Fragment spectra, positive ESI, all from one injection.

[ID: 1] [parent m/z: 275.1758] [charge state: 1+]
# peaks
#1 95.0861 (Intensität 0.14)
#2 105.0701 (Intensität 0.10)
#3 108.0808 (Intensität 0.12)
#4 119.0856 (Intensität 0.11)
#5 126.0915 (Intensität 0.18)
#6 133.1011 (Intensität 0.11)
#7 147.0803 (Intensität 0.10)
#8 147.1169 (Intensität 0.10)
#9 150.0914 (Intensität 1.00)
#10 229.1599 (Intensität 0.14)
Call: Best ion formula, uncertain: C19H24Na+. This ion alone may not settle the call. Some main peaks are unassigned, so the spectrum may be mixed. Elutes at 220 s.

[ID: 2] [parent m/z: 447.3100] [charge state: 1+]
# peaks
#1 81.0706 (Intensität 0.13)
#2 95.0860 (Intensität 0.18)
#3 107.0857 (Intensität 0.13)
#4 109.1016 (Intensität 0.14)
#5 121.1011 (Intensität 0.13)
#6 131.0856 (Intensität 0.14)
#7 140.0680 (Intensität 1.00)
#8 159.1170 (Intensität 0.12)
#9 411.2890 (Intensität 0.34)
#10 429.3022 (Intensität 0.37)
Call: Composition C27H43O5+; not identified further. Estimated probability 0.98. Elutes at 247 s.
Peak formulas, by exact mass: m/z 81.0706 C6H9+; m/z 95.0860 C7H11+; m/z 107.0857 C8H11+; m/z 109.1016 C8H13+; m/z 121.1011 C9H13+; m/z 131.0856 C10H11+; m/z 159.1170 C12H15+; m/z 411.2890 C27H39O3+

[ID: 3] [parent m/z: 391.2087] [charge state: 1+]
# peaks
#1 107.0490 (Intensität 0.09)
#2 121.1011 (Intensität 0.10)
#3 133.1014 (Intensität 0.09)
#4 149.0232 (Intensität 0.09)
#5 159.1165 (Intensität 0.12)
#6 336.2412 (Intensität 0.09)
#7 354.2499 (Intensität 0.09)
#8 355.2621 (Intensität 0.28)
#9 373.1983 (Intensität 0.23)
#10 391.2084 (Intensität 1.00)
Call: Likely formula C20H32O6 ([M+Na]+, ion C20H32NaO6+). Estimated probability 0.89. Elutes at 249 s.
Peak formulas, by exact mass: m/z 107.0490 C7H7O+; m/z 121.1011 C9H13+; m/z 133.1014 C10H13+; m/z 149.0232 C8H5O3+; m/z 159.1165 C12H15+; m/z 373.1983 C20H30NaO5+; m/z 391.2084 C20H32NaO6+ (precursor)

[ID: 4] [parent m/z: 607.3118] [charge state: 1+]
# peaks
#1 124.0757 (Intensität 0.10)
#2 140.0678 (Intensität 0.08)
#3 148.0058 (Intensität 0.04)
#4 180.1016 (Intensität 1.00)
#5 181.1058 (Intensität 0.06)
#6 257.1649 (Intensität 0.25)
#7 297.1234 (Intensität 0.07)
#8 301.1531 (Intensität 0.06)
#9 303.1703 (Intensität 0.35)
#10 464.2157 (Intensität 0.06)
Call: Likely formula C33H42N4O7 ([M+H]+, ion C33H43N4O7+). Estimated probability 0.70. Elutes at 234 s.
Peak formulas, by exact mass: m/z 124.0757 C7H10NO+; m/z 180.1016 C10H14NO2+; m/z 257.1649 C16H21N2O+; m/z 297.1234 C17H17N2O3+; m/z 303.1703 C17H23N2O3+

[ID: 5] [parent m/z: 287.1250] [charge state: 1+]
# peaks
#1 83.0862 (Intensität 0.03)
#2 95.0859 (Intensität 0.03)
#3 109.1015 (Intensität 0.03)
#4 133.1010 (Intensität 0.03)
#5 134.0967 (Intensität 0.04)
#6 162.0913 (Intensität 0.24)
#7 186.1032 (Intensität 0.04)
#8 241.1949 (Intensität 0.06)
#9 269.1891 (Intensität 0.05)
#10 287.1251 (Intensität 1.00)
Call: Likely formula C15H20O4 ([M+Na]+, ion C15H20NaO4+). Elutes at 239 s.

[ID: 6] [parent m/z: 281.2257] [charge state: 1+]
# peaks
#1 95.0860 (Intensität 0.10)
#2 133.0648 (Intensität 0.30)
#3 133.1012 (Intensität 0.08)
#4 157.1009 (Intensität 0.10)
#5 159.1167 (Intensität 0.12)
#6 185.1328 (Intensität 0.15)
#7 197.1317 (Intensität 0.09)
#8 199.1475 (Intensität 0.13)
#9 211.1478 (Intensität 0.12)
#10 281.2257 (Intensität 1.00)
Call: Composition C21H29+; not identified further. Estimated probability 1.00. Elutes at 248 s.
Peak formulas, by exact mass: m/z 95.0860 C7H11+; m/z 133.1012 C10H13+; m/z 157.1009 C12H13+; m/z 159.1167 C12H15+; m/z 185.1328 C14H17+; m/z 199.1475 C15H19+; m/z 211.1478 C16H19+; m/z 281.2257 C21H29+ (precursor)

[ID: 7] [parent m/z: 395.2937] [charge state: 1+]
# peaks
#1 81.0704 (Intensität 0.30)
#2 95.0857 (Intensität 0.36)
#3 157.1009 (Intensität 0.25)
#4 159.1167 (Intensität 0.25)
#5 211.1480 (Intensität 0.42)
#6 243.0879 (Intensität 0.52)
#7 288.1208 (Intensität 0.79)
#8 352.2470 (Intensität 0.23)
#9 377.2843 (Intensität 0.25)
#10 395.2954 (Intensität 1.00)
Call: Best ion formula, uncertain: C27H39O2+. Estimated probability 0.89. Elutes at 248 s.
Peak formulas, by exact mass: m/z 81.0704 C6H9+; m/z 95.0857 C7H11+; m/z 157.1009 C12H13+; m/z 159.1167 C12H15+; m/z 211.1480 C16H19+; m/z 377.2843 C27H37O+; m/z 395.2954 C27H39O2+ (precursor)

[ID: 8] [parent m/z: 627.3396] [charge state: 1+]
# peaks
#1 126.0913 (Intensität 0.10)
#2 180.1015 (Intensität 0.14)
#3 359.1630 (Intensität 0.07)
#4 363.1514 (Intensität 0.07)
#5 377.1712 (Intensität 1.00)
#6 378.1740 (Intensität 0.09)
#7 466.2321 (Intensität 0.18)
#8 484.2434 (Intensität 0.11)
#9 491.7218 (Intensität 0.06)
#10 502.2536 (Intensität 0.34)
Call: Best ion formula, uncertain: C33H47N4O8+. Estimated probability 0.63. Elutes at 224 s.
Peak formulas, by exact mass: m/z 126.0913 C7H12NO+; m/z 180.1015 C10H14NO2+; m/z 363.1514 C13H23N4O8+; m/z 377.1712 C19H25N2O6+; m/z 466.2321 C23H34N2O8+•; m/z 484.2434 C26H34N3O6+; m/z 502.2536 C26H36N3O7+

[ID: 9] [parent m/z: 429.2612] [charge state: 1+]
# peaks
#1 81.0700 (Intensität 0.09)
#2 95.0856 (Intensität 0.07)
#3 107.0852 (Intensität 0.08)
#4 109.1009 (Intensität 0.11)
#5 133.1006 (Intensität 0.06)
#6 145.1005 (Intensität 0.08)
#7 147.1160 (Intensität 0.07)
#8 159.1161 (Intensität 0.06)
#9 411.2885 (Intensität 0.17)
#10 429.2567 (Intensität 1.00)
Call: Small ions: 109.1009 C8H13+, 107.0852 C8H11+, 95.0856 C7H11+, 81.0700 C6H9+. No formula scored well. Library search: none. Elutes at 249 s.

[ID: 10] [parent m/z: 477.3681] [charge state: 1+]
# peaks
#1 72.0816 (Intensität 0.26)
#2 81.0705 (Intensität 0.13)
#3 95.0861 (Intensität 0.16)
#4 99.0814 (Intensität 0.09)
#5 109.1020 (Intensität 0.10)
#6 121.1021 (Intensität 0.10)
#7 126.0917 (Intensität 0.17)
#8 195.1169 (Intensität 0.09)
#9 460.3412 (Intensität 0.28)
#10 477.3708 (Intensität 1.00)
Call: Best ion formula, uncertain: C28H49N2O4+. Estimated probability 0.75. Elutes at 227 s.
Peak formulas, by exact mass: m/z 72.0816 C4H10N+; m/z 81.0705 C6H9+; m/z 95.0861 C7H11+; m/z 99.0814 C6H11O+; m/z 109.1020 C8H13+; m/z 121.1021 C9H13+; m/z 126.0917 C7H12NO+; m/z 195.1169 C15H15+; m/z 460.3412 C28H46NO4+; m/z 477.3708 C28H49N2O4+ (precursor)

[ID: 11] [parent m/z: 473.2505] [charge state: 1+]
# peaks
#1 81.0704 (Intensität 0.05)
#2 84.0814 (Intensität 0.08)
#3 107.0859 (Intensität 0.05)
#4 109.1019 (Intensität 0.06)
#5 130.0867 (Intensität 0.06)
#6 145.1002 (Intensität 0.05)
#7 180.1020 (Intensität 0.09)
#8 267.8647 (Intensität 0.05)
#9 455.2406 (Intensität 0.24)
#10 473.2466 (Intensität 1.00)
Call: Mass differences fit H2O to 455.2406. Small ions: 130.0867 C6H12NO2+, 107.0859 C8H11+, 84.0814 C5H10N+, 81.0704 C6H9+. Possible markers: 84.0814 (lysine or pipecolate immonium). No formula scored well. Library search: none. Elutes at 221 s.

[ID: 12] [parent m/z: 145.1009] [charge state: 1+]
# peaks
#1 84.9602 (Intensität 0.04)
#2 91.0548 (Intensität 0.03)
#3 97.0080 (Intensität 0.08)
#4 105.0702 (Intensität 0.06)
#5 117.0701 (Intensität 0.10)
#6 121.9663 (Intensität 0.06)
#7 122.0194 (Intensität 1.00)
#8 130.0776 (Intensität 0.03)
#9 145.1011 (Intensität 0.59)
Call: Composition C11H13+; not identified further. Possibly formed in the source. Some main peaks are unassigned, so the spectrum may be mixed. Elutes at 249 s.

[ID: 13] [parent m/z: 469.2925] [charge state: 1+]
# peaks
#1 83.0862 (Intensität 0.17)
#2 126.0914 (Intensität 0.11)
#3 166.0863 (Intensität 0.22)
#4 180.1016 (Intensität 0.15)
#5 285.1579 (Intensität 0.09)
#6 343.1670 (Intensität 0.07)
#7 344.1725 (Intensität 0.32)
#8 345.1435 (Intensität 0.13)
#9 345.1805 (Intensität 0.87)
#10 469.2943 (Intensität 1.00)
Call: Composition C27H42NaO5+; not identified further. This ion alone may not settle the call. Some main peaks are unassigned, so the spectrum may be mixed. Elutes at 231 s.

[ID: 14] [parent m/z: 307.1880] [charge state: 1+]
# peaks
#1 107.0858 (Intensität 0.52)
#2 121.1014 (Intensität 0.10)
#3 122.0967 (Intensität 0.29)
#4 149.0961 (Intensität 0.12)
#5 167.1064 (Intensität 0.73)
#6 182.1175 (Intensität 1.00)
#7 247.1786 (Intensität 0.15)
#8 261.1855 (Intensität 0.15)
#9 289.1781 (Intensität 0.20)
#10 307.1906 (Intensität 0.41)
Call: Best ion formula, uncertain: C18H27O4+. Elutes at 224 s.

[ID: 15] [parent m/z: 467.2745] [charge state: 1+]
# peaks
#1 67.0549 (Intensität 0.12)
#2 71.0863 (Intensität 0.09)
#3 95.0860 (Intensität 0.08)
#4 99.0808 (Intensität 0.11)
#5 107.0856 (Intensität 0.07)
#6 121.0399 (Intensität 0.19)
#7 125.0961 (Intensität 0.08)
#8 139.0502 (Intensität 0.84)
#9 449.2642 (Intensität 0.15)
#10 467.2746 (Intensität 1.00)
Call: Best ion formula, uncertain: C24H39N2O7+. A better scan would help confirm this. Estimated probability 0.75. Elutes at 245 s.
Peak formulas, by exact mass: m/z 67.0549 C5H7+; m/z 71.0863 C5H11+; m/z 95.0860 C7H11+; m/z 99.0808 C6H11O+; m/z 107.0856 C8H11+; m/z 121.0399 C6H5N2O+; m/z 125.0961 C8H13O+; m/z 139.0502 C6H7N2O2+; m/z 449.2642 C24H37N2O6+; m/z 467.2746 C24H39N2O7+ (precursor)

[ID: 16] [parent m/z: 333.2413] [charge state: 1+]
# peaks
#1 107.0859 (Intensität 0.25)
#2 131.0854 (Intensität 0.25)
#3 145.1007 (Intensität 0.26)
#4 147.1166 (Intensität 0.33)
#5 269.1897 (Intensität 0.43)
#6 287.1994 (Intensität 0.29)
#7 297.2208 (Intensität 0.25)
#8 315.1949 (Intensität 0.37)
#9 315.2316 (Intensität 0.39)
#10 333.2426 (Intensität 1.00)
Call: Likely formula C21H32O3 ([M+H]+, ion C21H33O3+). Likely class: Steroids and steroid derivatives. Estimated probability 0.84. Elutes at 241 s.
Peak formulas, by exact mass: m/z 107.0859 C8H11+; m/z 131.0854 C10H11+; m/z 145.1007 C11H13+; m/z 147.1166 C11H15+; m/z 269.1897 C19H25O+; m/z 297.2208 C21H29O+; m/z 315.2316 C21H31O2+; m/z 333.2426 C21H33O3+ (precursor)
Structure candidates for C21H32O3 [M+H]+, most likely first: Alfaxalone, CC(=O)C1CCC2C3CCC4CC(O)CCC4(C)C3C(=O)CC12C, p=0.30; CC(=O)C1=CCC2C3CCC4CC(O)C(O)CC4(C)C3CCC12C, p=0.13; 21-Hydroxypregnenolone, CC12CCC(O)CC1=CCC1C2CCC2(C)C(C(=O)CO)CCC12, p=0.12; CC(=O)C1CCC2C3CC(O)=C4CC(O)CCC4(C)C3CCC12C, p=0.08; something else, p=0.37

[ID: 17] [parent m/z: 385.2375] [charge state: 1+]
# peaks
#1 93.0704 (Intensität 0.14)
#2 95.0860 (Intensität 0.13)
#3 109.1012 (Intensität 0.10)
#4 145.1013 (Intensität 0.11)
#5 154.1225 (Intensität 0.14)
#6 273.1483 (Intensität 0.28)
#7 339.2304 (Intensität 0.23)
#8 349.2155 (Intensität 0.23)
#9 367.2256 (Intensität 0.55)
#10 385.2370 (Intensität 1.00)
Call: Composition C24H33O4+; not identified further. Estimated probability 1.00. Elutes at 238 s.
Peak formulas, by exact mass: m/z 93.0704 C7H9+; m/z 95.0860 C7H11+; m/z 109.1012 C8H13+; m/z 145.1013 C11H13+; m/z 273.1483 C17H21O3+; m/z 349.2155 C24H29O2+; m/z 385.2370 C24H33O4+ (precursor)

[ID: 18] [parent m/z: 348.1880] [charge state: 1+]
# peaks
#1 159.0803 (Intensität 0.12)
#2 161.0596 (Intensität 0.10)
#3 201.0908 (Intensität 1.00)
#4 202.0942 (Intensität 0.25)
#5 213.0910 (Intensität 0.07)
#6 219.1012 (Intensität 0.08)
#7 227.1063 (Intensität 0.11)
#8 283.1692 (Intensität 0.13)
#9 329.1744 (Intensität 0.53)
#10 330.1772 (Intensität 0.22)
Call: Probably not a sample metabolite as such: calcium adduct ion, CaC15H34NO3S+. Estimated probability 0.53. Elutes at 238 s.

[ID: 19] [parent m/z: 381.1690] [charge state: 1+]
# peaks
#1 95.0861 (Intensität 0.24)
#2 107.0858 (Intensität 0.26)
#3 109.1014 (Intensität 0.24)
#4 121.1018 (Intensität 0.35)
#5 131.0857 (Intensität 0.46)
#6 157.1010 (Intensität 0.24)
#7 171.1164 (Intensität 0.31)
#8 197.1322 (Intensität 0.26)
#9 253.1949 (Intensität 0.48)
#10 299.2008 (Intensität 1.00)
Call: Small ions: 171.1164 C13H15+, 157.1010 C12H13+, 131.0857 C10H11+, 121.1018 C9H13+, 109.1014 C8H13+, 107.0858 C8H11+, 95.0861 C7H11+. No formula scored well. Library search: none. Elutes at 246 s.

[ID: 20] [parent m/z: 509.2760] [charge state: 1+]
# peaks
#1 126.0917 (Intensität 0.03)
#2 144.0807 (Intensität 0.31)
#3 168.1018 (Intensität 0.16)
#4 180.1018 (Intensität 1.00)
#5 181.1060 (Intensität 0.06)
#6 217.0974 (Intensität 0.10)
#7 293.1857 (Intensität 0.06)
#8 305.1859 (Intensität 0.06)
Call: Small ions: 144.0807 C10H10N+. Ranked ion formulas (unconfirmed): C28H37N4O5+, score 0.11. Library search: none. Elutes at 233 s.

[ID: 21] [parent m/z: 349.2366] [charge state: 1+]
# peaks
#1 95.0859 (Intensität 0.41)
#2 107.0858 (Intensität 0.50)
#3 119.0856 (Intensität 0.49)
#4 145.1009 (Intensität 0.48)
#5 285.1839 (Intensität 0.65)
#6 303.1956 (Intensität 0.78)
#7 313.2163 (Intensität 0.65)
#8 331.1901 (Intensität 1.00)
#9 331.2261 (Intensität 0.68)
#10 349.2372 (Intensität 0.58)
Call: Composition C21H33O4+; not identified further. Estimated probability 1.00. Elutes at 229 s.
Peak formulas, by exact mass: m/z 95.0859 C7H11+; m/z 107.0858 C8H11+; m/z 119.0856 C9H11+; m/z 145.1009 C11H13+; m/z 303.1956 C19H27O3+; m/z 313.2163 C21H29O2+; m/z 331.2261 C21H31O3+; m/z 349.2372 C21H33O4+ (precursor)

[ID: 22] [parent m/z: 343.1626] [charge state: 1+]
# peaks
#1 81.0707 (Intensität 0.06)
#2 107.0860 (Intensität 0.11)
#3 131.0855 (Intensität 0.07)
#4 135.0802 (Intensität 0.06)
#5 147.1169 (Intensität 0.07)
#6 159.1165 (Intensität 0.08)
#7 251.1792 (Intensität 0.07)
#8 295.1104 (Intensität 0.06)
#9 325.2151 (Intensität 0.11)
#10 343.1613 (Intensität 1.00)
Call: Likely formula C17H24N2O4 ([M+Na]+, ion C17H24N2NaO4+). This ion alone may not settle the call. Estimated probability 0.86. Elutes at 222 s.
Peak formulas, by exact mass: m/z 81.0707 C6H9+; m/z 107.0860 C8H11+; m/z 131.0855 C10H11+; m/z 135.0802 C9H11O+; m/z 147.1169 C11H15+; m/z 159.1165 C12H15+; m/z 343.1613 C17H24N2NaO4+ (precursor)

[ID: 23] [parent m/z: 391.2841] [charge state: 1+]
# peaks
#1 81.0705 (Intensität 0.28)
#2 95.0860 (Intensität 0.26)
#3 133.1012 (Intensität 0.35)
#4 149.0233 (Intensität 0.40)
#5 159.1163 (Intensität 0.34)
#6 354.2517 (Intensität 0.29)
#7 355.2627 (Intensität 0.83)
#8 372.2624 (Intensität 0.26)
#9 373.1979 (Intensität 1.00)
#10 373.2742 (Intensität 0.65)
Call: Composition C24H39O4+; not identified further. Estimated probability 1.00. Elutes at 243 s.
Peak formulas, by exact mass: m/z 81.0705 C6H9+; m/z 95.0860 C7H11+; m/z 133.1012 C10H13+; m/z 149.0233 C8H5O3+; m/z 159.1163 C12H15+; m/z 355.2627 C24H35O2+; m/z 373.2742 C24H37O3+

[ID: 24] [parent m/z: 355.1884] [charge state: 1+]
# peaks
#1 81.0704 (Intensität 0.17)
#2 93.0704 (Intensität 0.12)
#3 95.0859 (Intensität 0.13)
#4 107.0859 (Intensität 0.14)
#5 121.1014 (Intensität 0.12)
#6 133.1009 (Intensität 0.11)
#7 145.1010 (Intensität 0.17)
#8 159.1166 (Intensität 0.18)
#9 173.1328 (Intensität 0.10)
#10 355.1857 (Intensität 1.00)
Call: Small ions: 173.1328 C13H17+, 159.1166 C12H15+, 145.1010 C11H13+, 133.1009 C10H13+, 121.1014 C9H13+, 107.0859 C8H11+, 95.0859 C7H11+, 93.0704 C7H9+, 81.0704 C6H9+. No formula scored well. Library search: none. Elutes at 239 s.

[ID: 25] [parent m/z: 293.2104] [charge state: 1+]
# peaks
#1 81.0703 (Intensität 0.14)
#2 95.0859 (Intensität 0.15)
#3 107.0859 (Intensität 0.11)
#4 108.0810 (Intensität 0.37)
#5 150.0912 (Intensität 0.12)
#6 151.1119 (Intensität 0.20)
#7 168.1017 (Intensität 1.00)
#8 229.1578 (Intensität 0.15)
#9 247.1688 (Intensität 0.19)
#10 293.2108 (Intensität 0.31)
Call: Composition C18H29O3+; not identified further. Elutes at 241 s.

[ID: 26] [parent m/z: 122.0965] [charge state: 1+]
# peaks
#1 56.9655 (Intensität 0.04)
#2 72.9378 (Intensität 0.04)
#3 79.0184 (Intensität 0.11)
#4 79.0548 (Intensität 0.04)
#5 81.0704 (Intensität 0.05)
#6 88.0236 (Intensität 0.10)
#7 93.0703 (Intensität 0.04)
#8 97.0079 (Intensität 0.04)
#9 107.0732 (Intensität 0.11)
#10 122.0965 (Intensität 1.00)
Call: Composition C8H12N+; not identified further. Elutes at 245 s.

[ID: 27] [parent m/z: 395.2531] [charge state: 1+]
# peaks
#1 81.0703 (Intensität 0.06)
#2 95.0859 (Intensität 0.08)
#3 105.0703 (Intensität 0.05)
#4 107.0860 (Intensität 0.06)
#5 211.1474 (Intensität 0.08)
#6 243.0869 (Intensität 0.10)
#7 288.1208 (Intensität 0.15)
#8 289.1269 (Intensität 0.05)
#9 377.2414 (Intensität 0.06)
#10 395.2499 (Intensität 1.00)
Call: Small ions: 107.0860 C8H11+, 105.0703 C8H9+, 95.0859 C7H11+, 81.0703 C6H9+. No formula scored well. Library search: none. Elutes at 249 s.

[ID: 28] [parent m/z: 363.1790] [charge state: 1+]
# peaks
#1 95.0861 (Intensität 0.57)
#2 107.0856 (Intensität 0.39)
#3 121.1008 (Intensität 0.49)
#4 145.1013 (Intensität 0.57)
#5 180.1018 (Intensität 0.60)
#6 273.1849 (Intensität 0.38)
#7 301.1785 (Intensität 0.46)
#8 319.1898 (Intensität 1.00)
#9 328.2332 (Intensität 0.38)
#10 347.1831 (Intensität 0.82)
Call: Mass differences fit CO2 to 319.1898. Small ions: 145.1013 C11H13+, 121.1008 C9H13+, 107.0856 C8H11+, 95.0861 C7H11+. No formula scored well. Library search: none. Elutes at 244 s.

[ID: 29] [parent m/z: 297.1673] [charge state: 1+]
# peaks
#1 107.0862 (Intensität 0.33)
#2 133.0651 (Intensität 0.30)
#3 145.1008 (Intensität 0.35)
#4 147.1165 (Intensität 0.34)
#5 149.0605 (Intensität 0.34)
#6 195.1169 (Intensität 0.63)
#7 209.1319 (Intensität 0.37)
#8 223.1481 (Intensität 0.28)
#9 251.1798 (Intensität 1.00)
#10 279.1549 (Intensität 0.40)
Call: Small ions: 147.1165 C11H15+, 145.1008 C11H13+, 107.0862 C8H11+. No formula scored well. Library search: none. Elutes at 225 s.

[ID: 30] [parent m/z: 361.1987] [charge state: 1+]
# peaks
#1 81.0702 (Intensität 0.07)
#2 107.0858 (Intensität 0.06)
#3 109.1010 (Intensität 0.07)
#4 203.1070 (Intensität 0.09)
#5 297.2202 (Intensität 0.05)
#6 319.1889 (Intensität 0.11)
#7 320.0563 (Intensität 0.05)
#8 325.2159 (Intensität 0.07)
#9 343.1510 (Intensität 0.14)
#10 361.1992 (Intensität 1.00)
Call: Best ion formula, uncertain: C19H30NaO5+. This ion alone may not settle the call. Estimated probability 0.57. Elutes at 226 s.
Peak formulas, by exact mass: m/z 81.0702 C6H9+; m/z 107.0858 C8H11+; m/z 109.1010 C8H13+; m/z 203.1070 C13H15O2+; m/z 319.1889 C17H28NaO4+; m/z 361.1992 C19H30NaO5+ (precursor)

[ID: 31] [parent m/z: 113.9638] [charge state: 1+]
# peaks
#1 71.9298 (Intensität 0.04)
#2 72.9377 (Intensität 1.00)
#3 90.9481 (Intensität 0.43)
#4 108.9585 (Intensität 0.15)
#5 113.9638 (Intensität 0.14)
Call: Probably not a sample metabolite as such: iron adduct ion, FeC2H4NO+. Estimated probability 0.97. Elutes at 240 s.

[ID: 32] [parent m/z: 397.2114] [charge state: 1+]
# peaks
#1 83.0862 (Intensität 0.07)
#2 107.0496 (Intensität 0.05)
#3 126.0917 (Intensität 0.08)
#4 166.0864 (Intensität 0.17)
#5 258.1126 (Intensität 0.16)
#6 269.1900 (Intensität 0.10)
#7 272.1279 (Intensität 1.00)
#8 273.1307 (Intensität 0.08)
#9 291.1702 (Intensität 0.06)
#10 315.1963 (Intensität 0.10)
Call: Ranked ion formulas (unconfirmed): C23H29N2O4+, score 0.57. The first would be C23H28N2O4 as [M+H]+. Assuming C23H29N2O4+: main product ions: 315.1963 C20H27O3+, 291.1702 C16H23N2O3+, 272.1279 C16H18NO3+, 269.1900 C19H25O+, 258.1126 C15H16NO3+, 166.0864 C9H12NO2+, 126.0917 C7H12NO+, 107.0496 C7H7O+, 83.0862 C6H11+. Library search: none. Elutes at 231 s.

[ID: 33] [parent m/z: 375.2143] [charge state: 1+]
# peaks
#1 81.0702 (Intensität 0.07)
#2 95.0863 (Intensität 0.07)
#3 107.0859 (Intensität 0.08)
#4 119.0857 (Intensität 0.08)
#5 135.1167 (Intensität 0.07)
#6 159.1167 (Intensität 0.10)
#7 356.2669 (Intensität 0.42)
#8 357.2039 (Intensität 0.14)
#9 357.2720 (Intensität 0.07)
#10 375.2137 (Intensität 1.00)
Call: Best ion formula, uncertain: C20H32NaO5+. Estimated probability 0.84. Elutes at 250 s.
Peak formulas, by exact mass: m/z 81.0702 C6H9+; m/z 95.0863 C7H11+; m/z 107.0859 C8H11+; m/z 119.0857 C9H11+; m/z 135.1167 C10H15+; m/z 159.1167 C12H15+; m/z 357.2039 C20H30NaO4+; m/z 375.2137 C20H32NaO5+ (precursor)
Structure candidates for C20H32O5 [M+Na]+, most likely first: Thromboxane A2, CCCCCC(O)C=CC1OC2CC(O2)C1CC=CCCCC(=O)O, p=0.20; something else, p=0.80

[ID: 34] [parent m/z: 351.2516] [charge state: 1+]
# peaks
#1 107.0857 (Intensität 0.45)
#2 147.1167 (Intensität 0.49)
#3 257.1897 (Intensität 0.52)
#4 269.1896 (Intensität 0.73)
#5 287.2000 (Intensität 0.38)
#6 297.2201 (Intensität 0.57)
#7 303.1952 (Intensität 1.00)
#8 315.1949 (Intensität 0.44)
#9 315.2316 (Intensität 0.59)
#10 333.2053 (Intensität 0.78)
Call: Best ion formula, uncertain: C21H35O4+. Estimated probability 0.57. Elutes at 240 s.
Peak formulas, by exact mass: m/z 107.0857 C8H11+; m/z 147.1167 C11H15+; m/z 257.1897 C18H25O+; m/z 269.1896 C19H25O+; m/z 287.2000 C19H27O2+; m/z 303.1952 C19H27O3+; m/z 315.2316 C21H31O2+
Structure candidates for C21H34O4 [M+H]+, most likely first: 3alpha,20alpha,21-Trihydroxy-5beta-pregnane-11-one, CC12CC(=O)C3C(CCC4CC(O)CCC43C)C1CCC2C(O)CO, p=0.13; Pregnanetriolone, CC(O)C1(O)CCC2C3CCC4CC(O)CCC4(C)C3C(=O)CC21C, p=0.06; something else, p=0.81

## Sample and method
Source: Rattus norvegicus
Acquired on: Q Exactive
Study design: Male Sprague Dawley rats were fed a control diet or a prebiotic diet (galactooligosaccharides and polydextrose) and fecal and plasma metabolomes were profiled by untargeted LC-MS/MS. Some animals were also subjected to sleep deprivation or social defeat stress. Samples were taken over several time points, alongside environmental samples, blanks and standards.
Sample metadata: latitude and longitude as deposited: 42.06 N, 87.67 W; extract: methanol-water methanol-water (1:1); material: feces; strain: Sprague Dawley; treatment: control diet; time: time point 2; method: C18 reverse phase, positive mode, Q Exactive
Title: ONR Primary - Stool and Plasma
